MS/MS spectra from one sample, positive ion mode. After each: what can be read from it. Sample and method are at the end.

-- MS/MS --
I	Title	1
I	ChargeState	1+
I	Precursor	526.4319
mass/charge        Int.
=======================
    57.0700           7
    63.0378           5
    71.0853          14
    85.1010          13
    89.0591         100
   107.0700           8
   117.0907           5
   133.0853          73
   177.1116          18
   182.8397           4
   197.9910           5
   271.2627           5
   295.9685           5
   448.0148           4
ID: Tentatively CCCCCCCCCCCCCOCCOCCOCCOCCOCCOCCOCCO or a related isomer (C27H56O8, [M+NH4]+). Class: Organooxygen compounds. Estimated probability 0.67. Elutes at 689 s.
Annotated peaks: m/z 271.2627 C17H35O2+ | m/z 117.0907 C6H13O2+ | m/z 107.0700 C4H11O3+ | m/z 85.1010 C6H13+ | m/z 71.0853 C5H11+ | m/z 57.0700 C4H9+
Chance of each structure for C27H56O8 [M+NH4]+: CCCCCCCCCCCCCOCCOCCOCCOCCOCCOCCOCCO 0.67 | CC(C)CCCCCCCCCCOCCOCCOCCOCCOCCOCCOCCO 0.04 | other 0.29

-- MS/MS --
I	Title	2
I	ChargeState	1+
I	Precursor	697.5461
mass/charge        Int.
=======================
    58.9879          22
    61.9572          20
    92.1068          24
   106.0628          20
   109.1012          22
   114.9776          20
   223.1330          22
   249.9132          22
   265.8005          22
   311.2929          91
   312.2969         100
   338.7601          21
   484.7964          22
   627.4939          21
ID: Tentative composition C37H77O11+. This ion alone may not settle the call. Elutes at 662 s.

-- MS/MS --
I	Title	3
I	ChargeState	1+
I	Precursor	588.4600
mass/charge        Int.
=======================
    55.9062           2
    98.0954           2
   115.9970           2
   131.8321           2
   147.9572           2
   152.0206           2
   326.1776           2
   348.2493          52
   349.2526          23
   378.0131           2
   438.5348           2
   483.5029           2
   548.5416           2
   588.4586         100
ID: Tentative composition C34H63NNaO5+. Estimated probability 0.62. Elutes at 790 s.
Annotated peaks: m/z 588.4586 C34H63NNaO5+ precursor | m/z 348.2493 C19H35NNaO3+ | m/z 115.9970 C3H2NO4+ | m/z 98.0954 C6H12N+
Chance of each structure for C34H63NO5 [M+Na]+: CC(C)CCCCCCCC=CCCC(=O)OC(CCCCCCCCCCCC(C)C)CC(=O)NCC(=O)O 0.43 | other 0.57

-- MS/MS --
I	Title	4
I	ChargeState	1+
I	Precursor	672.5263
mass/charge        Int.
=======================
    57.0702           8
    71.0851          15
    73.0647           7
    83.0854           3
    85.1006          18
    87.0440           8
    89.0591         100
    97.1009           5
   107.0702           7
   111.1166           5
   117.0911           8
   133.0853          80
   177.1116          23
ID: Tentatively CCCCCCCCCCCCCCOCCOCCOCCOCCOCCOCCOCCOCCOCCOCCO or a related isomer (C34H70O11, [M+NH4]+). Class: Organooxygen compounds. Estimated probability 0.53. Elutes at 727 s.
Annotated peaks: m/z 177.1116 C8H17O4+ | m/z 133.0853 C6H13O3+ | m/z 117.0911 C6H13O2+ | m/z 111.1166 C8H15+ | m/z 107.0702 C4H11O3+ | m/z 97.1009 C7H13+ | m/z 89.0591 C4H9O2+ | m/z 87.0440 C4H7O2+ | m/z 85.1006 C6H13+ | m/z 73.0647 C4H9O+ | m/z 71.0851 C5H11+ | m/z 57.0702 C4H9+
Chance of each structure for C34H70O11 [M+NH4]+: CCCCCCCCCCCCCCOCCOCCOCCOCCOCCOCCOCCOCCOCCOCCO 0.35 | other 0.65

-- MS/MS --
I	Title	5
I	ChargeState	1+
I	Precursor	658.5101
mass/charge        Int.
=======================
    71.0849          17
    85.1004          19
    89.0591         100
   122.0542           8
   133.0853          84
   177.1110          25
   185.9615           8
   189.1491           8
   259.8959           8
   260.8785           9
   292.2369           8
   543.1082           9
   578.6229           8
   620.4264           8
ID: Tentatively C13-Alcohol-10-ethoxylate, CCCCCCCCCCCCCOCCOCCOCCOCCOCCOCCOCCOCCOCCOCCO or a related isomer (C33H68O11, [M+NH4]+). Class: Organooxygen compounds. Estimated probability 0.51. Elutes at 697 s.
Annotated peaks: m/z 177.1110 C8H17O4+ | m/z 133.0853 C6H13O3+ | m/z 89.0591 C4H9O2+ | m/z 85.1004 C6H13+ | m/z 71.0849 C5H11+
Chance of each structure for C33H68O11 [M+NH4]+: C13-Alcohol-10-ethoxylate, CCCCCCCCCCCCCOCCOCCOCCOCCOCCOCCOCCOCCOCCOCCO 0.24 | other 0.76

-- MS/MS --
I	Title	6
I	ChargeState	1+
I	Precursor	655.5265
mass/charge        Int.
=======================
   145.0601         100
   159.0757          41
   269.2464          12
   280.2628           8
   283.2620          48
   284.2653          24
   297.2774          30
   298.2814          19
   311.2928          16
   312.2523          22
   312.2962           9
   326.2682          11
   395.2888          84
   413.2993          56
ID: Tentatively CC(C)CCCCCCCCCCCC(=O)OC(CCCCCCCCCCCC(C)C)CC(=O)NCC(=O)NC(CO)C(=O)O or a related isomer (C37H70N2O7, [M+H]+). Class: Carboxylic acids and derivatives. Estimated probability 0.52. Elutes at 768 s.
Annotated peaks: m/z 413.2993 C22H41N2O5+ | m/z 395.2888 C22H39N2O4+ | m/z 326.2682 C19H36NO3+ | m/z 312.2523 C18H34NO3+ | m/z 311.2928 C20H39O2+ | m/z 297.2774 C19H37O2+ | m/z 283.2620 C18H35O2+ | m/z 280.2628 C18H34NO+ | m/z 269.2464 C17H33O2+ | m/z 159.0757 C6H11N2O3+ | m/z 145.0601 C5H9N2O3+
Chance of each structure for C37H70N2O7 [M+H]+: CC(C)CCCCCCCCCCCC(=O)OC(CCCCCCCCCCCC(C)C)CC(=O)NCC(=O)NC(CO)C(=O)O 0.29 | NAGlySer 15:0/17:0, CCCCCCCCCCCCCCC(=O)OC(CCCCCCCC)CCCCCCCC(=O)NCC(=O)NC(CO)C(=O)O 0.06 | other 0.65

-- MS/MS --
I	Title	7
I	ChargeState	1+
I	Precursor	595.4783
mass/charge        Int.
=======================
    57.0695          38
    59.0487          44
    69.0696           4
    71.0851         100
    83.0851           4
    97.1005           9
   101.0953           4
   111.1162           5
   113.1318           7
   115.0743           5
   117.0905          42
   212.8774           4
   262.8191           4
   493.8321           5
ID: Ion C32H67O9+, likely [M+H]+ of C32H66O9; structure open. Class: Organooxygen compounds. Estimated probability 0.82. Elutes at 655 s.
Annotated peaks: m/z 117.0905 C6H13O2+ | m/z 115.0743 C6H11O2+ | m/z 113.1318 C8H17+ | m/z 111.1162 C8H15+ | m/z 101.0953 C6H13O+ | m/z 97.1005 C7H13+ | m/z 83.0851 C6H11+ | m/z 71.0851 C5H11+ | m/z 59.0487 C3H7O+ | m/z 57.0695 C4H9+
Chance of each structure for C32H66O9 [M+H]+: CCCCCCCCOCC(C)OCC(C)OCC(C)OCC(C)OCC(C)OCC(C)OCC(C)OCC(C)O (in silico) 0.10 | other 0.90

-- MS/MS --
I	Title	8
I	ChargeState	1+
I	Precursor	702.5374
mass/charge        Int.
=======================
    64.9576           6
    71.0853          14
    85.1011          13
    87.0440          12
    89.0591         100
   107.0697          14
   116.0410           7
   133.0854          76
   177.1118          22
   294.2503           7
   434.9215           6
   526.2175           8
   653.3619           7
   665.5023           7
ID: Ion C35H76NO12+, likely [M+NH4]+ of C35H72O12; structure open. Class: Organooxygen compounds. Estimated probability 0.77. Elutes at 699 s.
Annotated peaks: m/z 177.1118 C8H17O4+ | m/z 133.0854 C6H13O3+ | m/z 107.0697 C4H11O3+ | m/z 89.0591 C4H9O2+ | m/z 87.0440 C4H7O2+ | m/z 85.1011 C6H13+ | m/z 71.0853 C5H11+
Chance of each structure for C35H72O12 [M+NH4]+: CCCCCCCCCCCCCOCCOCCOCCOCCOCCOCCOCCOCCOCCOCCOCCO 0.49 | CC(C)CCCCCCCCCCOCCOCCOCCOCCOCCOCCOCCOCCOCCOCCOCCO 0.03 | other 0.48

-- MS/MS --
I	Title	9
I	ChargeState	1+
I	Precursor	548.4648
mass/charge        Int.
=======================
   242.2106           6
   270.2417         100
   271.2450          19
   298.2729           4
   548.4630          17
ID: Ion C32H63NNaO4+, likely [M+Na]+ of C32H63NO4; structure open. Class: Fatty Acyls. This ion alone may not settle the call. Estimated probability 0.78. Elutes at 793 s.
Annotated peaks: m/z 548.4630 C32H63NNaO4+ precursor | m/z 298.2729 C18H36NO2+ | m/z 270.2417 C16H32NO2+ | m/z 242.2106 C14H28NO2+

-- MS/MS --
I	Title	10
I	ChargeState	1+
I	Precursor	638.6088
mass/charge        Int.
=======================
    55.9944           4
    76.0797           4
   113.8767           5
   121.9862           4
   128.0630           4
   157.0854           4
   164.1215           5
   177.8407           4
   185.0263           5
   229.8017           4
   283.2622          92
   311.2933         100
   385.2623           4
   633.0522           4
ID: Tentative composition C40H80NO4+. Estimated probability 0.87. Elutes at 773 s.
Annotated peaks: m/z 311.2933 C20H39O2+ | m/z 283.2622 C18H35O2+

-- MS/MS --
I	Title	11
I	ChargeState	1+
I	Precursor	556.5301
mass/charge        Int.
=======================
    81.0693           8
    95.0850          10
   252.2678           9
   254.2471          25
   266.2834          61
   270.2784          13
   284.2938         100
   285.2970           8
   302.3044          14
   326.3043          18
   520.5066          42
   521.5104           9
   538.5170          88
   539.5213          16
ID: Likely the lipid Cer 34:0;O3 (C34H69NO4, [M+H]+). Estimated probability 0.89. Elutes at 804 s.
Annotated peaks: m/z 538.5170 C34H68NO3+ (H2O lost) | m/z 520.5066 C34H66NO2+ (2 H2O lost) | m/z 326.3043 C20H40NO2+ | m/z 302.3044 C18H40NO2+ | m/z 284.2938 C18H38NO+ | m/z 270.2784 C17H36NO+ | m/z 266.2834 C18H36N+ | m/z 254.2471 C16H32NO+ | m/z 252.2678 C17H34N+ | m/z 95.0850 C7H11+ | m/z 81.0693 C6H9+

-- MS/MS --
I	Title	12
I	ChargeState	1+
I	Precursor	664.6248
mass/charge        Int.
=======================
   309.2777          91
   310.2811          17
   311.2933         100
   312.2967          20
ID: Tentative composition C42H82NO4+. A better scan would help confirm this. Estimated probability 0.72. Elutes at 775 s.
Annotated peaks: m/z 311.2933 C20H39O2+ | m/z 309.2777 C20H37O2+

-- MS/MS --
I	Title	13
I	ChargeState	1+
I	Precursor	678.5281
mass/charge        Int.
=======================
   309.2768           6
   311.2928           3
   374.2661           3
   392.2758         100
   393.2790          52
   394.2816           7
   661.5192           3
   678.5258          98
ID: Ion C38H73NNaO7+, likely [M+Na]+ of C38H73NO7; structure open. Estimated probability 0.76. Elutes at 810 s.
Annotated peaks: m/z 678.5258 C38H73NNaO7+ precursor | m/z 392.2758 C21H39NNaO4+ | m/z 309.2768 C20H37O2+

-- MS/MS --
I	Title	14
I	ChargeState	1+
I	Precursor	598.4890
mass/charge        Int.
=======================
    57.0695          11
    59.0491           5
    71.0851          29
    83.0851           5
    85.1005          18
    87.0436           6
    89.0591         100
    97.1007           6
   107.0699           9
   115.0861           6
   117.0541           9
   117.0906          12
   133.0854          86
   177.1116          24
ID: Tentatively CCCCCCCCCCCCCCCOCCOCCOCCOCCOCCOCCOCCOCCO or a related isomer (C31H64O9, [M+NH4]+). Class: Organooxygen compounds. Estimated probability 0.62. Elutes at 655 s.
Annotated peaks: m/z 117.0906 C6H13O2+ | m/z 117.0541 C5H9O3+ | m/z 107.0699 C4H11O3+ | m/z 97.1007 C7H13+ | m/z 87.0436 C4H7O2+ | m/z 85.1005 C6H13+ | m/z 83.0851 C6H11+ | m/z 71.0851 C5H11+ | m/z 59.0491 C3H7O+ | m/z 57.0695 C4H9+
Chance of each structure for C31H64O9 [M+NH4]+: CCCCCCCCCCCCCCCOCCOCCOCCOCCOCCOCCOCCOCCO 0.62 | other 0.38

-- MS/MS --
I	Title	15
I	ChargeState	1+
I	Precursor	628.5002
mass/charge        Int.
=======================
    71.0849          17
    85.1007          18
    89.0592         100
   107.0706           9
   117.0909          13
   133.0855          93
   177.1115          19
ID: Ion C32H70NO10+, likely [M+NH4]+ of C32H66O10; structure open. Class: Organooxygen compounds. Estimated probability 0.95. Elutes at 725 s.
Annotated peaks: m/z 177.1115 C8H17O4+ | m/z 133.0855 C6H13O3+ | m/z 117.0909 C6H13O2+ | m/z 107.0706 C4H11O3+ | m/z 89.0592 C4H9O2+ | m/z 85.1007 C6H13+ | m/z 71.0849 C5H11+
Chance of each structure for C32H66O10 [M+NH4]+: CCCCCCCCCCCCCCOCCOCCOCCOCCOCCOCCOCCOCCOCCO 0.30 | other 0.70

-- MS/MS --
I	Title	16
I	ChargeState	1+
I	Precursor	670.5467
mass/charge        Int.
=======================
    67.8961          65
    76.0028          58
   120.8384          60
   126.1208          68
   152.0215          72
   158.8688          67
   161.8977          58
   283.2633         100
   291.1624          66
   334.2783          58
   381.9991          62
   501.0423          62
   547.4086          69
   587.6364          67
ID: The ion is C35H76NO10+. A better scan would help confirm this. Elutes at 664 s.

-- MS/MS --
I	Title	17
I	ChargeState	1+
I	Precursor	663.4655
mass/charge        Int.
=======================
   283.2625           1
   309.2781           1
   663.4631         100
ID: Ion C33H68NaO11+, likely [M+Na]+ of C33H68O11; structure open. Class: Organooxygen compounds. This ion alone may not settle the call. Estimated probability 0.73. Elutes at 694 s.
Annotated peaks: m/z 663.4631 C33H68NaO11+ precursor | m/z 309.2781 C20H37O2+ | m/z 283.2625 C18H35O2+

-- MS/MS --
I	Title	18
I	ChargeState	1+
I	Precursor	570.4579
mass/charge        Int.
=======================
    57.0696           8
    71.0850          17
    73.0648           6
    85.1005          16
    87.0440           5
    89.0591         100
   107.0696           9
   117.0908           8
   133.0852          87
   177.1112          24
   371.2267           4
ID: Tentatively CCCCCCCCCCCCCOCCOCCOCCOCCOCCOCCOCCOCCO or a related isomer (C29H60O9, [M+NH4]+). Class: Organooxygen compounds. Estimated probability 0.52. Elutes at 689 s.
Annotated peaks: m/z 371.2267 C16H35O9+ | m/z 177.1112 C8H17O4+ | m/z 133.0852 C6H13O3+ | m/z 117.0908 C6H13O2+ | m/z 107.0696 C4H11O3+ | m/z 89.0591 C4H9O2+ | m/z 87.0440 C4H7O2+ | m/z 85.1005 C6H13+ | m/z 73.0648 C4H9O+ | m/z 71.0850 C5H11+ | m/z 57.0696 C4H9+
Chance of each structure for C29H60O9 [M+NH4]+: CCCCCCCCCCCCCOCCOCCOCCOCCOCCOCCOCCOCCO 0.31 | CC(C)CCCCCCCCCCOCCOCCOCCOCCOCCOCCOCCOCCO 0.10 | other 0.59

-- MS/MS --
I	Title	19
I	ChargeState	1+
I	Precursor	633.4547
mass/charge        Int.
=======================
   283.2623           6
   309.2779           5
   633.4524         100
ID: Tentative composition C32H66NaO10+. This ion alone may not settle the call. Estimated probability 0.71. Elutes at 720 s.
Annotated peaks: m/z 633.4524 C32H66NaO10+ precursor | m/z 309.2779 C20H37O2+ | m/z 283.2623 C18H35O2+

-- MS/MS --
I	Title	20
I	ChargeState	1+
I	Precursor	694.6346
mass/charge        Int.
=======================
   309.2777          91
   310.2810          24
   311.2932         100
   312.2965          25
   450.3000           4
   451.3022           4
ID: Tentative composition C43H84NO5+. Estimated probability 0.59. Elutes at 797 s.
Annotated peaks: m/z 311.2932 C20H39O2+ | m/z 309.2777 C20H37O2+
Chance of each structure for C43H84NO5 [M]+: CCCCCCCCC=CCCCCCCCC(=O)OCC[N+](C)(CCO)CCOC(=O)CCCCCCCCCCCCCCCCC 0.48 | other 0.52

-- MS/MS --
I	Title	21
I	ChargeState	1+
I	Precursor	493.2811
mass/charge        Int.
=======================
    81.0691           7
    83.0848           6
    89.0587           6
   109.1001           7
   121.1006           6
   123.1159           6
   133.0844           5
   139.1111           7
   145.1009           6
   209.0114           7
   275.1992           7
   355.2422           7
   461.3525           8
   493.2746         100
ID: Tentative composition C22H46NaO8S+. A better scan would help confirm this. Estimated probability 0.68. Elutes at 710 s.
Annotated peaks: m/z 493.2746 C22H46NaO8S+ precursor | m/z 209.0114 C6H9O6S+ | m/z 145.1009 C11H13+ | m/z 139.1111 C9H15O+ | m/z 123.1159 C9H15+ | m/z 121.1006 C9H13+ | m/z 109.1001 C8H13+ | m/z 89.0587 C4H9O2+ | m/z 83.0848 C6H11+ | m/z 81.0691 C6H9+

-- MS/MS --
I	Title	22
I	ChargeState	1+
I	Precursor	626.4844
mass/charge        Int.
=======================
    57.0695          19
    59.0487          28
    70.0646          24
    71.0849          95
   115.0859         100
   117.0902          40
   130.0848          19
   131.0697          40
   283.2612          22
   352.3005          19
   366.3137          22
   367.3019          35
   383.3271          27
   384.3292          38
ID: The ion is C32H68NO10+. Elutes at 659 s.

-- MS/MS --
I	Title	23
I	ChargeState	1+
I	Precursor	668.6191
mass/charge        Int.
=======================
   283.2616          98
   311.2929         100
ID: Tentative composition C41H82NO5+. Estimated probability 0.87. Elutes at 766 s.
Annotated peaks: m/z 311.2929 C20H39O2+ | m/z 283.2616 C18H35O2+

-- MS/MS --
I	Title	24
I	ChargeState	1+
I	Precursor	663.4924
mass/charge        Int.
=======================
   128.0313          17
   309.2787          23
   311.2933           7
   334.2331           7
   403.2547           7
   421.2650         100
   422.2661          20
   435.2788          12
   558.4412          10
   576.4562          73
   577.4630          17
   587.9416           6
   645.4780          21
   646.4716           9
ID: Ion C36H68N2NaO7+, likely [M+Na]+ of C36H68N2O7; structure open. Class: Carboxylic acids and derivatives. Estimated probability 0.94. Elutes at 748 s.
Annotated peaks: m/z 645.4780 C36H66N2NaO6+ (H2O lost) | m/z 576.4562 C33H63NNaO5+ (C3H5NO2 lost) | m/z 421.2650 C21H38N2NaO5+ | m/z 403.2547 C21H36N2NaO4+ | m/z 334.2331 C18H33NNaO3+ | m/z 311.2933 C20H39O2+ | m/z 309.2787 C20H37O2+ | m/z 128.0313 C3H7NNaO3+
Chance of each structure for C36H68N2O7 [M+Na]+: CC(C)CCCCCCCCCCCC(=O)OC(CCCCCCCCCCC(C)C)CC(=O)NCC(=O)NC(CO)C(=O)O 0.15 | CC(C)CCCCCCCCCCCC(CC(=O)NCC(=O)NC(CO)C(=O)O)OC(=O)CCCCCCCCCCC(C)C (in silico) 0.06 | Topostin D (D640), CCCCCCCCCCCCCC(CC(=O)NCC(=O)NC(CO)C(=O)O)OC(=O)CCCCCCCCCCCC(C)C 0.05 | NAGlySer 15:0/16:0, CCCCCCCCCCCCCCC(=O)OC(CCCCCCCC)CCCCCCC(=O)NCC(=O)NC(CO)C(=O)O 0.05 | CCCCCCCCCCCCCC(=O)OC(CCCCCCCC)CCCCCCCC(=O)NCC(=O)NC(CO)C(=O)O 0.04 | other 0.65

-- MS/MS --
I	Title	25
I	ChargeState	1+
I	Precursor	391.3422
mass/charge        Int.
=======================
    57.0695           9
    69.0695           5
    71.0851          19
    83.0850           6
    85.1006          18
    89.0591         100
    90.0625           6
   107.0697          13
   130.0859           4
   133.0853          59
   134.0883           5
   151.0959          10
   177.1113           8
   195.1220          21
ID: Tentatively 2-[2-[2-(2-tetradecoxyethoxy)ethoxy]ethoxy]ethanol, CCCCCCCCCCCCCCOCCOCCOCCOCCO or a related isomer (C22H46O5, [M+H]+). Class: Organooxygen compounds. Estimated probability 0.63. Elutes at 714 s.
Annotated peaks: m/z 195.1220 C8H19O5+ | m/z 151.0959 C6H15O4+ | m/z 107.0697 C4H11O3+ | m/z 85.1006 C6H13+ | m/z 83.0850 C6H11+ | m/z 71.0851 C5H11+ | m/z 69.0695 C5H9+ | m/z 57.0695 C4H9+
Chance of each structure for C22H46O5 [M+H]+: 2-[2-[2-(2-tetradecoxyethoxy)ethoxy]ethoxy]ethanol, CCCCCCCCCCCCCCOCCOCCOCCOCCO 0.63 | other 0.37

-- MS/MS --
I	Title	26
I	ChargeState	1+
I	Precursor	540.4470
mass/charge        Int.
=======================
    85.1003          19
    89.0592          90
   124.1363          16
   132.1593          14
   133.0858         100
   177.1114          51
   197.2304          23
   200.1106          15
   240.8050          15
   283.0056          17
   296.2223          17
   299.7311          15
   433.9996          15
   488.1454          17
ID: Tentatively CCCCCCCCCCCCCCOCCOCCOCCOCCOCCOCCOCCO or a related isomer (C28H58O8, [M+NH4]+). Class: Organooxygen compounds. Estimated probability 0.50. Elutes at 722 s.
Annotated peaks: m/z 85.1003 C6H13+
Chance of each structure for C28H58O8 [M+NH4]+: CCCCCCCCCCCCCCOCCOCCOCCOCCOCCOCCOCCO 0.34 | other 0.66

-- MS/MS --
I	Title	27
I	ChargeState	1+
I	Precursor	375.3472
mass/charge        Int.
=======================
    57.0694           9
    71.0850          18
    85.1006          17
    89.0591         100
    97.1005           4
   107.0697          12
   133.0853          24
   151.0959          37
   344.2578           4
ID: Tentatively 2-[2-(2-hexadecoxyethoxy)ethoxy]ethanol, CCCCCCCCCCCCCCCCOCCOCCOCCO or a related isomer (C22H46O4, [M+H]+). Class: Organooxygen compounds. Estimated probability 0.56. Elutes at 672 s.
Annotated peaks: m/z 151.0959 C6H15O4+ | m/z 107.0697 C4H11O3+ | m/z 85.1006 C6H13+ | m/z 71.0850 C5H11+ | m/z 57.0694 C4H9+
Chance of each structure for C22H46O4 [M+H]+: 2-[2-(2-hexadecoxyethoxy)ethoxy]ethanol, CCCCCCCCCCCCCCCCOCCOCCOCCO 0.56 | other 0.44

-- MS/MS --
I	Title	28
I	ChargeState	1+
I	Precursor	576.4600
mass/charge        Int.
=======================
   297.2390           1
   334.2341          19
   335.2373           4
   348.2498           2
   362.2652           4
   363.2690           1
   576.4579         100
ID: Likely NAGly 15:0/16:0, CCCCCCCCCCCCCCC(=O)OC(CCCCCCCC)CCCCCCC(=O)NCC(=O)O or a close isomer (C33H63NO5, [M+Na]+). Class: Carboxylic acids and derivatives. Estimated probability 0.88. Elutes at 790 s.
Annotated peaks: m/z 576.4579 C33H63NNaO5+ precursor | m/z 362.2652 C20H37NNaO3+ | m/z 348.2498 C19H35NNaO3+ | m/z 334.2341 C18H33NNaO3+
Chance of each structure for C33H63NO5 [M+Na]+: Topostin B-553, CCCCCCCCCCCCCC(CC(=O)NCC(=O)O)OC(=O)CCCCCCCCCCCC(C)C 0.29 | NAGly 15:0/16:0, CCCCCCCCCCCCCCC(=O)OC(CCCCCCCC)CCCCCCC(=O)NCC(=O)O 0.26 | CC(C)CCCCCCCCCCCC(=O)OC(CCCCCCCCCCC(C)C)CC(=O)NCC(=O)O 0.08 | CC(C)CCCCCCCCCCCC(CC(=O)NCC(=O)O)OC(=O)CCCCCCCCCCC(C)C 0.05 | other 0.32

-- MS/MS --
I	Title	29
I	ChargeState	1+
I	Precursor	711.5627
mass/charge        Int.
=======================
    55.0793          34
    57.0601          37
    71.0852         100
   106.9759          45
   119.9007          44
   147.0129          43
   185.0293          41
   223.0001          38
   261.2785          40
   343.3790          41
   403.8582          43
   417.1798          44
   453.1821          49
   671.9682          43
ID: Tentative composition C38H79O11+. This ion alone may not settle the call. Elutes at 676 s.

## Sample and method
Source given for the study: environmental samples
Mass spectrometer: LTQ Orbitrap Elite
Material: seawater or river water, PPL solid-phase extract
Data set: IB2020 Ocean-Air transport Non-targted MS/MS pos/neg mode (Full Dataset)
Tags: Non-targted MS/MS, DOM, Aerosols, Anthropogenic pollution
